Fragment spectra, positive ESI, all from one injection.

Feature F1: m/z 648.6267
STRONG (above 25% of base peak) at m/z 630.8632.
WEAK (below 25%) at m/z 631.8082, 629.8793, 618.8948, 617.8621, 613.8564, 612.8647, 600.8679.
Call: Ion formula C42H82NO3+; adduct and structure open. This scan alone may not settle the call. tR 3789 s.

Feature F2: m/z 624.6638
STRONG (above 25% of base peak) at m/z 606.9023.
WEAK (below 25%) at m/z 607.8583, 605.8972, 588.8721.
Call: Ion formula probably C41H86NO2+. This scan alone may not settle the call. tR 3791 s.

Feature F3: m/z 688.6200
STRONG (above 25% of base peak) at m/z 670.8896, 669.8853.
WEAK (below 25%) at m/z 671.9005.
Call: Ion formula probably C42H83NNaO4+. Another ion of the same compound would help confirm this. tR 3791 s.

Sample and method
Organism: Homo sapiens
Instrument: LTQ Orbitrap Velos
Method: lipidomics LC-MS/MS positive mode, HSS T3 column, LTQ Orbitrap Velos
Time: 0 h
Material: primary human airway epithelial cells
Treatment: icMERS-CoV infection
Data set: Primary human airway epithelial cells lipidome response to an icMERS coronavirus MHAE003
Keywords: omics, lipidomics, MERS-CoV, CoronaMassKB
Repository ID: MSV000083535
